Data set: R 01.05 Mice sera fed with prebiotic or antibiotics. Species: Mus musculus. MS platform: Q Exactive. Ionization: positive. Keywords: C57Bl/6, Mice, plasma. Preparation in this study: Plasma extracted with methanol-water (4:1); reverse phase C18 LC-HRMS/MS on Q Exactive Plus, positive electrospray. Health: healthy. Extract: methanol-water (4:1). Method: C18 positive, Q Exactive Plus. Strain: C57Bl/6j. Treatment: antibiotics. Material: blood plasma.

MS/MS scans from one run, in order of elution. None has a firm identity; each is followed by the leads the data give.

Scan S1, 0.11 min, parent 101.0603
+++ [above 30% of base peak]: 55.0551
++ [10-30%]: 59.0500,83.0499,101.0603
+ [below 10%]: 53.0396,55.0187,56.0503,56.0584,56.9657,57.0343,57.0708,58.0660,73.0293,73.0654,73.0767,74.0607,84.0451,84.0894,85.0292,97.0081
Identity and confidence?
Tentatively 5-valerolactone, O=C1CCCCO1 or a related isomer (C5H8O2, [M+H]+).
Ranked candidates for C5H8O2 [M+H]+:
  5-valerolactone, O=C1CCCCO1 28%
  Gamma-Valerolactone, CC1CCC(=O)O1 6%
  4-pentenoic acid, C=CCCC(=O)O 4%
  something else 62%
Annotated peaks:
  101.0603 = C5H9O2+ (precursor)
  85.0292 = C4H5O2+
  83.0499 = C5H7O+
  59.0500 = C3H7O+
  55.0551 = C4H7+

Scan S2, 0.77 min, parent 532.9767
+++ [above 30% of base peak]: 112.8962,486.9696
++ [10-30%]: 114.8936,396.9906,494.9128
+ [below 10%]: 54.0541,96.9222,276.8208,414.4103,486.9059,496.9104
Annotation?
Likely inorganic or metal-containing ion.

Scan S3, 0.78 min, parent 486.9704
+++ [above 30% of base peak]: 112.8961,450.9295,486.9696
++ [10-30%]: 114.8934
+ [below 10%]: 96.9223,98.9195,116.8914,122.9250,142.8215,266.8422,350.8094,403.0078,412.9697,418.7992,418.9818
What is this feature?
Likely inorganic or metal-containing ion.

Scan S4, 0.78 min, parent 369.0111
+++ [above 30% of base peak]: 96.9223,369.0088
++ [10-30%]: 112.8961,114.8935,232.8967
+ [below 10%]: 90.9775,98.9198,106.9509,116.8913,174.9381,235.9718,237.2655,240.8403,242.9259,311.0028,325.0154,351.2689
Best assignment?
Likely inorganic or metal-containing ion.

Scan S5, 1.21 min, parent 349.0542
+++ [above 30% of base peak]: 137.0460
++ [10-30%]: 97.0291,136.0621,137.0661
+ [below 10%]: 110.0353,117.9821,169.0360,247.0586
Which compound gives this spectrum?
Tentatively Inosine-5'-monophosphate, O=c1nc[nH]c2c1ncn2C1OC(COP(=O)(O)O)C(O)C1O (C10H13N4O8P, [M+H]+).
Ranked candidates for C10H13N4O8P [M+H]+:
  Inosine-5'-monophosphate, O=c1nc[nH]c2c1ncn2C1OC(COP(=O)(O)O)C(O)C1O 67%
  something else 33%
Annotated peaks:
  137.0460 = C5H5N4O+
  97.0291 = C5H5O2+

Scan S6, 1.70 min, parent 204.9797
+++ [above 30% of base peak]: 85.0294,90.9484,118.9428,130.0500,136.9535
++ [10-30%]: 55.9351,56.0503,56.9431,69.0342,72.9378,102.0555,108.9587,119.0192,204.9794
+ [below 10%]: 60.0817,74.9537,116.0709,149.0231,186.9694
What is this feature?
Likely iron adduct ion: FeC5H9O5+.

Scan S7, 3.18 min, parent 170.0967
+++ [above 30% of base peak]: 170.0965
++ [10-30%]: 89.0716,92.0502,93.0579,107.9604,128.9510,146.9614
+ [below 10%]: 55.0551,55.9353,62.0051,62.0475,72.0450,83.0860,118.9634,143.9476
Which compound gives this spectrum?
Tentative composition C12H12N+.

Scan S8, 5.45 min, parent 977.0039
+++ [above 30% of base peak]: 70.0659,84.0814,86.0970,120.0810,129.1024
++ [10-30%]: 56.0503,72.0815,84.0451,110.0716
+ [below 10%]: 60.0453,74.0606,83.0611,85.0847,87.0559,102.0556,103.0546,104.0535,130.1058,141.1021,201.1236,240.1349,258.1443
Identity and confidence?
Not annotated.

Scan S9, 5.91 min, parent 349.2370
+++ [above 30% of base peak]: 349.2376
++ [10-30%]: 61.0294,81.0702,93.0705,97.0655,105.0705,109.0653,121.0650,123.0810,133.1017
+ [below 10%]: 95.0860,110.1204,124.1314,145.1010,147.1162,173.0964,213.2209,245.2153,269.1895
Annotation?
Ion C21H33O4+, likely [M+H]+ of C21H32O4; structure open. Likely class: Steroids and steroid derivatives.
Ranked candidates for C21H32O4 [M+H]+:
  20beta-dihydrocorticosterone, CC12CCC(=O)C=C1CCC1C2C(O)CC2(C)C(C(O)CO)CCC12 25%
  CC(O)C1(O)CCC2C3CCC4=CC(=O)CCC4(C)C3C(O)CC21C 7%
  CC12CCC3C(CCC4=CC(=O)CC(O)C43C)C1CCC2C(O)CO 7%
  CC12CCC(=O)C=C1CC(CO)C1C2CCC2(C)C(OCO)CCC12 4%
  17,20,21-Trihydroxypregn-4-en-3-one, CC12CCC(=O)C=C1CCC1C2CCC2(C)C1CCC2(O)C(O)CO 4%
  something else 53%
Annotated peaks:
  349.2376 = C21H33O4+ (precursor)
  173.0964 = C12H13O+
  145.1010 = C11H13+
  133.1017 = C10H13+
  123.0810 = C8H11O+
  121.0650 = C8H9O+
  109.0653 = C7H9O+
  105.0705 = C8H9+
  97.0655 = C6H9O+
  95.0860 = C7H11+
  93.0705 = C7H9+
  81.0702 = C6H9+
  61.0294 = C2H5O2+

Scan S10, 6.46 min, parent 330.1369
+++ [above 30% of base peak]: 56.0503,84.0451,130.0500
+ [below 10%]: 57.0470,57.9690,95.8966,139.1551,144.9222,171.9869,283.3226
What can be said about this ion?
Formula candidates: C15H24NO5S+ (60% of fragment height). If right, neutral C15H23NO5S, [M+H]+. Assuming C15H24NO5S+: fragment formulas: 130.0500 C5H8NO3+, 84.0451 C4H6NO+, 56.0503 C3H6N+.

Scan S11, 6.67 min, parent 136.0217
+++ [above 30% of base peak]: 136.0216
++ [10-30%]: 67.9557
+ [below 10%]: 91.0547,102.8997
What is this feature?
Tentative composition C7H6NS+.

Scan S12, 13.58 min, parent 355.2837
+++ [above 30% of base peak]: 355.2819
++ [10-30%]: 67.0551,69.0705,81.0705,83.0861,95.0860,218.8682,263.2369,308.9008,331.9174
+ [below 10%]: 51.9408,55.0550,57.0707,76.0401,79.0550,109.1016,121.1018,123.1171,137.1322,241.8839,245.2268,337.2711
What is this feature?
Unassigned.

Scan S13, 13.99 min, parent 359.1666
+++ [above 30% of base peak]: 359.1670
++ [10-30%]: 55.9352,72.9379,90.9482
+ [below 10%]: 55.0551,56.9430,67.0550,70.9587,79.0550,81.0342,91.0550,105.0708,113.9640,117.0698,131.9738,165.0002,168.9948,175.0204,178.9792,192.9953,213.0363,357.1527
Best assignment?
No confident match or formula.

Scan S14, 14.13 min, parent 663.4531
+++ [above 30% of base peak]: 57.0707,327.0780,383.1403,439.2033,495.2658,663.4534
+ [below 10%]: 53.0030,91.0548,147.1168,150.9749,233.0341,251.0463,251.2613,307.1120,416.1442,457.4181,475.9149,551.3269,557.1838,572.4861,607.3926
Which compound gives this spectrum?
Formula candidates: C44H59N2O3+ (90% of fragment height).

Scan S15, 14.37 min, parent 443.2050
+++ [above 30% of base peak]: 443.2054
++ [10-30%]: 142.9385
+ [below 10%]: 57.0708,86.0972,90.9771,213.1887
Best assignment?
No confident match or formula.

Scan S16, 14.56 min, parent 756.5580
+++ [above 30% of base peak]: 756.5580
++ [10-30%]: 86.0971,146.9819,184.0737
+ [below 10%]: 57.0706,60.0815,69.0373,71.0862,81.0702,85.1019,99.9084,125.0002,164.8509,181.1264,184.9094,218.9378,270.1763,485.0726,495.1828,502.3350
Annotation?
Likely the lipid PC 34:3 (C42H78NO8P, [M+H]+). A better scan would help confirm this.
Annotated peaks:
  756.5580 = C42H79NO8P+ (precursor)
  184.0737 = C5H15NO4P+
  125.0002 = C2H6O4P+
  86.0971 = C5H12N+
  85.1019 = C6H13+
  81.0702 = C6H9+
  71.0862 = C5H11+
  60.0815 = C3H10N+
  57.0706 = C4H9+

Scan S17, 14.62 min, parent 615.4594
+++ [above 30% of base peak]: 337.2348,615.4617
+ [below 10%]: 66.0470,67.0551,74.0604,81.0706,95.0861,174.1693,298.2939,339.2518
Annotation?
Tentative composition C36H64NaO6+. A better scan would help confirm this.

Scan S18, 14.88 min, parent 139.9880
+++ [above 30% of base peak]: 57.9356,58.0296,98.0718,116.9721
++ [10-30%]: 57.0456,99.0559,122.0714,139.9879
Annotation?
Unassigned.

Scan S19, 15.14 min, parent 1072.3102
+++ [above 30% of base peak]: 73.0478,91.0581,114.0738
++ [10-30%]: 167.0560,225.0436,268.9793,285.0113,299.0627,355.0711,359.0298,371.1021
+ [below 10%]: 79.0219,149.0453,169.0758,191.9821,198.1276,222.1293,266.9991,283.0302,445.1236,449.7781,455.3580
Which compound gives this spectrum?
Likely siloxane background ion.

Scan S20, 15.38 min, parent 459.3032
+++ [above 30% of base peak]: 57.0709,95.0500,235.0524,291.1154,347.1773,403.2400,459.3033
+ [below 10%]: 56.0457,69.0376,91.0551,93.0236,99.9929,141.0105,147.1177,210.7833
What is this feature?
Ion C28H44O3P+, likely [M+H]+ of C28H43O3P; structure open. Likely class: Benzene and substituted derivatives.
Ranked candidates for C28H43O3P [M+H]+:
  bis(2,4-ditert-butylphenyl) hydrogen phosphite, CC(C)(C)c1ccc(OP(O)Oc2ccc(C(C)(C)C)cc2C(C)(C)C)c(C(C)(C)C)c1 35%
  bis(3,5-ditert-butylphenyl) hydrogen phosphite, CC(C)(C)c1cc(OP(O)Oc2cc(C(C)(C)C)cc(C(C)(C)C)c2)cc(C(C)(C)C)c1 4%
  CCCCOP(Oc1ccc(C(C)(C)C)cc1)Oc1ccc(C(C)(C)C)cc1C(C)(C)C (in silico) 3%
  CC(C)(C)c1ccc(OP(=O)(O)c2ccc(C(C)(C)C)cc2C(C)(C)C)c(C(C)(C)C)c1 (in silico) 3%
  something else 55%
Annotated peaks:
  459.3033 = C28H44O3P+ (precursor)
  403.2400 = C24H36O3P+
  347.1773 = C20H28O3P+
  291.1154 = C16H20O3P+
  235.0524 = C12H12O3P+
  147.1177 = C11H15+
  91.0551 = C7H7+
  57.0709 = C4H9+

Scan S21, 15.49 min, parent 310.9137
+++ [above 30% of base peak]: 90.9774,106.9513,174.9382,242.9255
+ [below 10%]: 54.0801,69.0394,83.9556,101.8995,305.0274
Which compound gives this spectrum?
Likely inorganic or metal-containing ion.

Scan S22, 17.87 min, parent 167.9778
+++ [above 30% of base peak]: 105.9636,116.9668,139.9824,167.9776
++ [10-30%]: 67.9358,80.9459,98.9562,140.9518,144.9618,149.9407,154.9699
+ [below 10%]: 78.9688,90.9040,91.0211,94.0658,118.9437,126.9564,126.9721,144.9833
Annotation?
Likely inorganic or metal-containing ion.
